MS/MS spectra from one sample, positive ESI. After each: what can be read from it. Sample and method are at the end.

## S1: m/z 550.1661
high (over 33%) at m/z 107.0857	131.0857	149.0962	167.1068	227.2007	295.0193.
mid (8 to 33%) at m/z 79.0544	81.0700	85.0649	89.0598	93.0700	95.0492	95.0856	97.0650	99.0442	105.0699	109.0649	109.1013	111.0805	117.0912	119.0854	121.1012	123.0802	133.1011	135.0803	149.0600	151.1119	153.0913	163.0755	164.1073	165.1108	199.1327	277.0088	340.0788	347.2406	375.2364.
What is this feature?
Fragments with one fitting formula: 167.1068 C10H15O2+, 164.1073 C10H14NO+, 153.0913 C9H13O2+, 151.1119 C10H15O+, 149.0962 C10H13O+, 135.0803 C9H11O+, 133.1011 C10H13+, 131.0857 C10H11+, 123.0802 C8H11O+, 121.1012 C9H13+, 119.0854 C9H11+, 117.0912 C6H13O2+, 111.0805 C7H11O+, 109.1013 C8H13+, 109.0649 C7H9O+, 107.0857 C8H11+, 105.0699 C8H9+, 99.0442 C5H7O2+, 97.0650 C6H9O+, 95.0856 C7H11+, 95.0492 C6H7O+, 93.0700 C7H9+, 89.0598 C4H9O2+, 85.0649 C5H9O+, 81.0700 C6H9+, 79.0544 C6H7+. Candidate ion formulas, none certain: C20H34NNaO13P+ 0.21. Retention 10.2 min.

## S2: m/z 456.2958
high (over 33%) at m/z 133.0649 [C9H9O+]	135.0805 [C9H11O+]	305.1751.
mid (8 to 33%) at m/z 105.0700 [C8H9+]	151.0755 [C9H11O2+].
low (up to 8%) at m/z 79.0545	81.0702	85.0649	91.0541	93.0700	95.0493	95.0856	97.0649	99.0442	107.0857	109.0649	109.1012	111.0806	119.0857	121.1013	123.0803	125.0962	127.0757	131.0858	133.1007	137.0963	145.0649	149.0965	151.1113	153.0914	159.1168	163.0755	167.1068	175.1119	189.1122	259.1693.
Identity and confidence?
Ion C24H42NO7+, likely [M+NH4]+ of C24H38O7; structure open. A better scan would help confirm this. Retention 10.1 min.

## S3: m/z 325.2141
high (over 33%) at m/z 131.1068 [C7H15O2+]	213.0889 [C7H18O5P+].
mid (8 to 33%) at m/z 81.0701 [C6H9+]	82.9894 [H4O3P+]	85.0650 [C5H9O+]	86.0683	95.0856 [C7H11+]	109.1013 [C8H13+]	153.0910 [C9H13O2+]	209.1170	237.1111	272.2096.
low (up to 8%) at m/z 79.0545	83.0856	93.0700 [C7H9+]	99.0807	107.0857 [C8H11+]	109.0647	113.0597 [C6H9O2+]	119.0855 [C9H11+]	121.1012 [C9H13+]	123.0206 [C3H8O3P+]	123.0804	123.1169 [C9H15+]	133.1013	135.1167 [C10H15+]	145.1014	147.1167	159.1175	161.1329	177.1636 [C13H21+]	178.1675	244.2140	254.1985	290.2192	307.1703.
Which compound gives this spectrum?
Ion formula probably C15H34O5P+. A better scan would help confirm this. Retention 10.2 min.

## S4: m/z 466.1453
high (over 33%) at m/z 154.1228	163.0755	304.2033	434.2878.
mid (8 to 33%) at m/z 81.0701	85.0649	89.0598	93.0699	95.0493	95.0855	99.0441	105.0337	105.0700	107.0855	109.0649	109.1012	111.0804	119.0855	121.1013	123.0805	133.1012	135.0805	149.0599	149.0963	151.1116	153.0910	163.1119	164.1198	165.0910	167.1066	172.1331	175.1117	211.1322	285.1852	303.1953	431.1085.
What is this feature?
Losses from the precursor: H2O + NH3 to 431.1085. Fragments with one fitting formula: 172.1331 C9H18NO2+, 167.1066 C10H15O2+, 165.0910 C10H13O2+, 163.1119 C11H15O+, 154.1228 C9H16NO+, 153.0910 C9H13O2+, 151.1116 C10H15O+, 149.0963 C10H13O+, 135.0805 C9H11O+, 133.1012 C10H13+, 123.0805 C8H11O+, 121.1013 C9H13+, 119.0855 C9H11+, 111.0804 C7H11O+, 109.1012 C8H13+, 109.0649 C7H9O+, 107.0855 C8H11+, 105.0700 C8H9+, 99.0441 C5H7O2+, 95.0855 C7H11+, 95.0493 C6H7O+, 93.0699 C7H9+, 89.0598 C4H9O2+, 85.0649 C5H9O+, 81.0701 C6H9+. Retention 10.2 min.

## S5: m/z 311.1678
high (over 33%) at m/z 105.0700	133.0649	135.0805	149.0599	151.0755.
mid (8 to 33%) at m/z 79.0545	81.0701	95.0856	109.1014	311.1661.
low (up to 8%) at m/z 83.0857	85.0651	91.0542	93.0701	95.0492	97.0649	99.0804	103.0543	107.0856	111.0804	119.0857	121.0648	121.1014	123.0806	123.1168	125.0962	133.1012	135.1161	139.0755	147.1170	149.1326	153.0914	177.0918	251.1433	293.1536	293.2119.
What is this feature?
Candidate ion formulas, none certain: C17H27O3S+ 0.87. Under C17H27O3S+: peaks explained: 177.0918 C11H13O2+, 153.0914 C9H13O2+, 151.0755 C9H11O2+, 149.0599 C9H9O2+, 135.0805 C9H11O+, 133.0649 C9H9O+, 123.1168 C9H15+, 123.0806 C8H11O+, 121.1014 C9H13+, 121.0648 C8H9O+, 119.0857 C9H11+, 109.1014 C8H13+, 107.0856 C8H11+, 105.0700 C8H9+, 103.0543 C8H7+, 95.0856 C7H11+, 95.0492 C6H7O+, 93.0701 C7H9+, 83.0857 C6H11+, 81.0701 C6H9+, 79.0545 C6H7+. Retention 10.2 min.

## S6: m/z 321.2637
high (over 33%) at m/z 89.0598	133.0860.
mid (8 to 33%) at m/z 85.1013 [C6H13+]	195.1229 [C8H19O5+].
low (up to 8%) at m/z 81.0701 [C6H9+]	83.0857	85.0649 [C5H9O+]	93.0700 [C7H9+]	95.0856 [C7H11+]	105.0700 [C8H9+]	107.0703 [C4H11O3+]	107.0856 [C8H11+]	109.0650	109.1014 [C8H13+]	119.0857	121.1013 [C9H13+]	123.1167	131.0856	135.0805	135.1169 [C10H15+]	137.0961	145.1014	147.1170	149.1327	151.0967 [C6H15O4+]	151.1118	153.0910	159.1166	173.1324	175.1483 [C13H19+]	177.1124	219.1376	285.2213	303.1960	303.2324	321.2647 [C17H37O5+ (precursor)].
Best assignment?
Tentatively 2-[2-[2-(2-nonoxyethoxy)ethoxy]ethoxy]ethanol, CCCCCCCCCOCCOCCOCCOCCO or a related isomer (C17H36O5, [M+H]+). Class: Organooxygen compounds. Retention 10.1 min.
Possible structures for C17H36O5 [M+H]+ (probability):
- 2-[2-[2-(2-nonoxyethoxy)ethoxy]ethoxy]ethanol, CCCCCCCCCOCCOCCOCCOCCO 0.20
- other 0.80

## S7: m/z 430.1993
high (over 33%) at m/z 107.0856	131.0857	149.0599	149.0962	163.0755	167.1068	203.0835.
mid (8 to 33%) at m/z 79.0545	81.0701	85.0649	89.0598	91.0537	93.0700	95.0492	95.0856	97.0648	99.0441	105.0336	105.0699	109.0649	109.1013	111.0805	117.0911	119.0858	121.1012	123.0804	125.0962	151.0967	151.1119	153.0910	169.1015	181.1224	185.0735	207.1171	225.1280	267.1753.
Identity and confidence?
Fragments with one fitting formula: 169.1015 C13H13+, 167.1068 C10H15O2+, 153.0910 C9H13O2+, 151.1119 C10H15O+, 151.0967 C6H15O4+, 149.0962 C10H13O+, 131.0857 C10H11+, 125.0962 C8H13O+, 123.0804 C8H11O+, 121.1012 C9H13+, 119.0858 C9H11+, 117.0911 C6H13O2+, 111.0805 C7H11O+, 109.1013 C8H13+, 109.0649 C7H9O+, 107.0856 C8H11+, 105.0699 C8H9+, 99.0441 C5H7O2+, 97.0648 C6H9O+, 95.0856 C7H11+, 95.0492 C6H7O+, 93.0700 C7H9+, 89.0598 C4H9O2+, 85.0649 C5H9O+, 81.0701 C6H9+, 79.0545 C6H7+. Candidate ion formulas, none certain: C20H33NO7P+ 0.30. Retention 10.2 min.

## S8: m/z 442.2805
high (over 33%) at m/z 163.0756 [C10H11O2+].
mid (8 to 33%) at m/z 81.0701 [C6H9+]	85.0650 [C5H9O+]	93.0700 [C7H9+]	95.0492 [C6H7O+]	95.0856 [C7H11+]	105.0336 [C7H5O+]	107.0856 [C8H11+]	109.1013 [C8H13+]	111.0806 [C7H11O+]	119.0856 [C9H11+]	121.1012 [C9H13+]	125.0963 [C8H13O+]	133.1013 [C10H13+]	143.1067 [C8H15O2+]	149.0598 [C9H9O2+]	149.0961 [C10H13O+]	153.0912 [C9H13O2+]	155.1069 [C9H15O2+]	167.1069 [C10H15O2+]	173.1175 [C9H17O3+]	235.1692 [C15H23O2+].
low (up to 8%) at m/z 91.0544 [C7H7+]	97.0650 [C6H9O+]	99.0805 [C6H11O+]	105.0699 [C8H9+]	109.0650 [C7H9O+]	123.0805 [C8H11O+]	123.1169 [C9H15+]	135.0806 [C9H11O+]	137.0963 [C9H13O+]	147.1170 [C11H15+]	151.1120 [C10H15O+]	159.1170 [C12H15+]	172.1335 [C9H18NO2+]	253.1806 [C15H25O3+].
What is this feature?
Ion formula probably C23H40NO7+. Retention 10.3 min.

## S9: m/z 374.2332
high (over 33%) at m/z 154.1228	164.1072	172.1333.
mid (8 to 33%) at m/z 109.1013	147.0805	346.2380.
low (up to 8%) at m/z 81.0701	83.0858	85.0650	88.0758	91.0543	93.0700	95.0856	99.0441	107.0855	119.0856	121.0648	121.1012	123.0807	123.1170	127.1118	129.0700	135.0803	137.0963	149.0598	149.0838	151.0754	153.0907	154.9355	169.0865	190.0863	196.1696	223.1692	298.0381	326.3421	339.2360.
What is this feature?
Losses from the precursor: CO to 346.2380. Candidate ion formulas, none certain: C22H32NO4+ 0.60. Under C22H32NO4+: assigned ions: 346.2380 C21H32NO3+, 190.0863 C11H12NO2+, 172.1333 C9H18NO2+, 164.1072 C10H14NO+, 154.1228 C9H16NO+, 149.0598 C9H9O2+, 147.0805 C10H11O+, 127.1118 C8H15O+, 109.1013 C8H13+, 107.0855 C8H11+, 95.0856 C7H11+, 91.0543 C7H7+, 81.0701 C6H9+. Retention 10.2 min.

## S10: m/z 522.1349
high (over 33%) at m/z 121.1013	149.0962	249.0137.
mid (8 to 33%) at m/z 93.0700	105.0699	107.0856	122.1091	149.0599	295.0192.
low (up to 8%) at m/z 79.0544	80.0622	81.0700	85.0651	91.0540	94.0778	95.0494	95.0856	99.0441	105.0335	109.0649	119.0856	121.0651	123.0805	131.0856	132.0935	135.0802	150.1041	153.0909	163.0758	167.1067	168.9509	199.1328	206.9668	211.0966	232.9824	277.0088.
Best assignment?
Fragments with one fitting formula: 149.0962 C10H13O+, 131.0856 C10H11+, 121.1013 C9H13+, 107.0856 C8H11+, 105.0699 C8H9+, 93.0700 C7H9+. Candidate ion formulas, none certain: C18H30NNaO13P+ 0.22. Retention 10.1 min.

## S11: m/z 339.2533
high (over 33%) at m/z 95.0492 [C6H7O+]	113.0598 [C6H9O2+]	221.1538 [C14H21O2+].
mid (8 to 33%) at m/z 121.1013 [C9H13+]	185.1325 [C14H17+]	203.1433	239.1643 [C14H23O3+].
low (up to 8%) at m/z 81.0336	81.0700	83.0857	85.0649	93.0699	95.0855	97.0648	105.0699	107.0856	109.1013 [C8H13+]	119.0856 [C9H11+]	123.1169	127.1117	133.1012	135.1167	137.0963	143.0855	145.1012 [C11H13+]	147.0806	147.1171	157.1014	159.1171 [C12H15+]	161.0962	161.1325 [C12H17+]	163.1120 [C11H15O+]	165.0913	175.1480	258.2297	304.2351.
Which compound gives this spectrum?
Ion C20H35O4+, likely [M+H]+ of C20H34O4; structure open. Retention 10.2 min.

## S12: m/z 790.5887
high (over 33%) at m/z 117.0911 [C6H13O2+]	175.1330 [C9H19O3+].
mid (8 to 33%) at m/z 115.0755 [C6H11O2+]	233.1750 [C12H25O4+].
low (up to 8%) at m/z 81.0701	87.0442 [C4H7O2+]	91.0574	97.0649 [C6H9O+]	99.0806 [C6H11O+]	101.0962 [C6H13O+]	109.0648	133.0864	135.1016	154.1230	157.1221	159.1378	163.0758	172.1332	173.1176	227.2008	291.2162 [C15H31O5+]	349.2585	447.3481.
Identity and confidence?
Likely CC(O)COC(C)COC(C)COC(C)COC(C)COC(C)COC(C)COC(C)COC(C)COC(C)COC(C)COC(C)COC(C)CO (C39H80O14, [M+NH4]+). Class: Organooxygen compounds. Retention 10.2 min.
Possible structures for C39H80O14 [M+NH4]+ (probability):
- CC(O)COC(C)COC(C)COC(C)COC(C)COC(C)COC(C)COC(C)COC(C)COC(C)COC(C)COC(C)COC(C)CO 0.76
- other 0.24

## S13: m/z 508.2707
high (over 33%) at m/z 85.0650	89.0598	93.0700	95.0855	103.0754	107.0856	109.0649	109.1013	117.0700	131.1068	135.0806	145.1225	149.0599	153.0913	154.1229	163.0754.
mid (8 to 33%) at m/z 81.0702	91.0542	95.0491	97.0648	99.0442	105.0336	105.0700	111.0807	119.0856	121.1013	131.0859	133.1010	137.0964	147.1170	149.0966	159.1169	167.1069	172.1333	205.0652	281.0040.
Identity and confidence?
Fragments with one fitting formula: 172.1333 C9H18NO2+, 167.1069 C10H15O2+, 159.1169 C12H15+, 154.1229 C9H16NO+, 153.0913 C9H13O2+, 149.0966 C10H13O+, 147.1170 C11H15+, 145.1225 C8H17O2+, 137.0964 C9H13O+, 135.0806 C9H11O+, 133.1010 C10H13+, 131.1068 C7H15O2+, 131.0859 C10H11+, 121.1013 C9H13+, 119.0856 C9H11+, 117.0700 C9H9+, 111.0807 C7H11O+, 109.1013 C8H13+, 109.0649 C7H9O+, 107.0856 C8H11+, 105.0700 C8H9+, 103.0754 C5H11O2+, 99.0442 C5H7O2+, 97.0648 C6H9O+, 95.0855 C7H11+, 95.0491 C6H7O+, 93.0700 C7H9+, 91.0542 C7H7+, 89.0598 C4H9O2+, 85.0650 C5H9O+, 81.0702 C6H9+. Candidate ion formulas, none certain: C30H38NO6+ 0.16. Retention 10.3 min.

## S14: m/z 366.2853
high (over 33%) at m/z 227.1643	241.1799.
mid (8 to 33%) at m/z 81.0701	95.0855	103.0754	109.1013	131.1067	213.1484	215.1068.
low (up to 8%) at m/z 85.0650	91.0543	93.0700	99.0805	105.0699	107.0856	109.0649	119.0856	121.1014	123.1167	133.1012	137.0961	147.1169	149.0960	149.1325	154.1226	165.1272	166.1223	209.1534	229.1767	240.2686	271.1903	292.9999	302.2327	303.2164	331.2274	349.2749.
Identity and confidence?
Ion formula probably C18H40NO6+. A better scan would help confirm this. Some main peaks are unassigned, so the spectrum may be mixed. Retention 10.2 min.

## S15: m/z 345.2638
high (over 33%) at m/z 81.0701 [C6H9+]	85.1013 [C6H13+]	93.0700 [C7H9+]	95.0856 [C7H11+]	113.0962 [C7H13O+]	121.1013 [C9H13+]	139.1118 [C9H15O+]	165.1275 [C11H17O+]	277.2165 [C18H29O2+ loss of CH8O3]	295.2269 [C18H31O3+ loss of CH6O2]	309.2430 [C19H33O3+ loss of 2 H2O].
mid (8 to 33%) at m/z 79.0544 [C6H7+]	83.0857 [C6H11+]	97.1013 [C7H13+]	99.0805 [C6H11O+]	105.0700 [C8H9+]	107.0856 [C8H11+]	109.1013 [C8H13+]	119.0856 [C9H11+]	123.1168 [C9H15+]	125.0962 [C8H13O+]	131.0856 [C10H11+]	133.1012 [C10H13+]	135.1169 [C10H15+]	147.1170 [C11H15+]	149.0963 [C10H13O+]	155.1067 [C9H15O2+]	157.1224 [C9H17O2+]	161.1325 [C12H17+]	167.1068 [C10H15O2+]	183.1381 [C11H19O2+]	185.1175 [C10H17O3+]	193.1224	217.1434 [C11H21O4+]	259.2061 [C18H27O+ loss of CH10O4]	317.0536.
What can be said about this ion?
Tentatively the lipid FA 18:1;O3 methyl ester (C19H36O5, [M+H]+). Retention 10.2 min.

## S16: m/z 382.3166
high (over 33%) at m/z 89.0598 [C4H9O2+]	95.0856 [C7H11+]	105.0336 [C7H5O+]	107.0856 [C8H11+]	109.1012 [C8H13+]	133.0861 [C6H13O3+]	140.1070	149.0963 [C10H13O+]	154.1228 [C9H16NO+]	158.1178 [C8H16NO2+]	163.0756	167.1068 [C10H15O2+]	172.1334 [C9H18NO2+]	203.0836	332.2587	350.2697.
mid (8 to 33%) at m/z 81.0701 [C6H9+]	85.0650 [C5H9O+]	85.1014 [C6H13+]	91.0542 [C7H7+]	93.0700 [C7H9+]	95.0492 [C6H7O+]	105.0700 [C8H9+]	109.0650 [C7H9O+]	111.0806 [C7H11O+]	121.1013 [C9H13+]	123.0807 [C8H11O+]	131.0858 [C10H11+]	133.1010 [C10H13+]	137.0963 [C9H13O+]	149.0598	153.0912 [C9H13O2+]	155.1072 [C9H15O2+]	163.1331 [C8H19O3+]	239.1488 [C10H23O6+]	365.2907 [C19H41O6+ loss of NH3].
What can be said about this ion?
Ion formula C19H44NO6+; adduct and structure open. Class: Organooxygen compounds. A better scan would help confirm this. Retention 10.1 min.

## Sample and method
Source given for the study: environmental samples
Mass spectrometer: Q Exactive
Study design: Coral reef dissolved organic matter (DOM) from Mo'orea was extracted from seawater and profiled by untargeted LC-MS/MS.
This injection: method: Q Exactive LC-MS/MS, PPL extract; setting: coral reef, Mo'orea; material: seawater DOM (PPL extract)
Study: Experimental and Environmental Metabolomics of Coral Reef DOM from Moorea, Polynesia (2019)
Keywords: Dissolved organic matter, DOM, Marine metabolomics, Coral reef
